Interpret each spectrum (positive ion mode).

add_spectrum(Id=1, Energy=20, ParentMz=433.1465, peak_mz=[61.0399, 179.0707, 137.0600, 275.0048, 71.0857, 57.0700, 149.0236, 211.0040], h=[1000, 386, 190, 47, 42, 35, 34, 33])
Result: Low-mass fragments fit 137.0600 C8H9O2+. Ranked ion formulas (unconfirmed): C21H26ClN4O2S+ (78% of fragment height). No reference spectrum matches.

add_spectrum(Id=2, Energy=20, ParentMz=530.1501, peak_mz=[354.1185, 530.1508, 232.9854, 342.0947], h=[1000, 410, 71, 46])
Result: Neutral losses: C6H8O6 to 354.1185. Formula: undetermined. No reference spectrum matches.

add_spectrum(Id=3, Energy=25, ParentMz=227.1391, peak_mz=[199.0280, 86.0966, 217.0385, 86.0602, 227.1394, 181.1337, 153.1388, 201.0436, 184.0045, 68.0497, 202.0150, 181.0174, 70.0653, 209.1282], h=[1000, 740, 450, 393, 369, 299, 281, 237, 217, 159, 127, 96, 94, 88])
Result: Likely formula C11H18N2O3 ([M+H]+, ion C11H19N2O3+).

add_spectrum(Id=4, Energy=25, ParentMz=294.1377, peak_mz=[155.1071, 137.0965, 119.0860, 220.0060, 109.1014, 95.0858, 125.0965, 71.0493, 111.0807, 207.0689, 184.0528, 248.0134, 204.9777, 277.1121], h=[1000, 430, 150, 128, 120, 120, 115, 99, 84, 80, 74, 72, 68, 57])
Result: Ranked ion formulas (unconfirmed): C12H24NO5S+ (69% of fragment height). Top candidate: [M+H]+ of C12H23NO5S. Under C12H24NO5S+: main product ions: 207.0689 C8H15O4S+, 155.1071 C9H15O2+, 137.0965 C9H13O+, 125.0965 C8H13O+, 119.0860 C9H11+, 111.0807 C7H11O+, 109.1014 C8H13+, 95.0858 C7H11+, 71.0493 C4H7O+. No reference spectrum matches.

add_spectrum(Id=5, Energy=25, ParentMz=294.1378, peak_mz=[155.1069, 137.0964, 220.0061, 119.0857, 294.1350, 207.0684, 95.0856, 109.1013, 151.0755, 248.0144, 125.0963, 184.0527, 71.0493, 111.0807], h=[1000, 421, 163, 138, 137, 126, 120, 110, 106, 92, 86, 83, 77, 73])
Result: Ranked ion formulas (unconfirmed): C12H24NO5S+ (64% of fragment height). Top candidate: [M+H]+ of C12H23NO5S. Under C12H24NO5S+: fragments: 207.0684 C8H15O4S+, 155.1069 C9H15O2+, 151.0755 C9H11O2+, 137.0964 C9H13O+, 125.0963 C8H13O+, 119.0857 C9H11+, 111.0807 C7H11O+, 109.1013 C8H13+, 95.0856 C7H11+, 71.0493 C4H7O+. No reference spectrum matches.

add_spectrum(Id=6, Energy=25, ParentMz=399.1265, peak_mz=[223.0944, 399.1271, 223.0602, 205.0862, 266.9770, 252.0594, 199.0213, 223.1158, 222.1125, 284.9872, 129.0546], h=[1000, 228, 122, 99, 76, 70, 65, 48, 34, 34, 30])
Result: Likely formula C16H24O10 ([M+Na]+, ion C16H24NaO10+).
Annotated peaks: 199.0213 C6H8NaO6+; 205.0862 C12H13O3+; 223.0602 C11H11O5+; 223.0944 C10H16NaO4+; 399.1271 C16H24NaO10+ precursor

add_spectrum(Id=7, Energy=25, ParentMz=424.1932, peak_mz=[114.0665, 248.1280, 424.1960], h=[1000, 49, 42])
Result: Low-mass fragments fit 114.0665 C4H8N3O+. Ranked ion formulas (unconfirmed): C16H30N3O10+ (73% of fragment height). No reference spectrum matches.

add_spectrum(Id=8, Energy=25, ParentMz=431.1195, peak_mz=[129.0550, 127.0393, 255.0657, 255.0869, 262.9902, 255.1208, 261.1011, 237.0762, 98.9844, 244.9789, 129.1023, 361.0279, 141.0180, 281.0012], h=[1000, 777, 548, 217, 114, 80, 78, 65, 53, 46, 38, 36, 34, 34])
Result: Neutral losses: C6H8O6 to 255.0869. Low-mass fragments fit 129.0550 C6H9O3+, 127.0393 C6H7O3+. Formula: undetermined. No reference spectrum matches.

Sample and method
Organism listed for the study: Homo sapiens
Project: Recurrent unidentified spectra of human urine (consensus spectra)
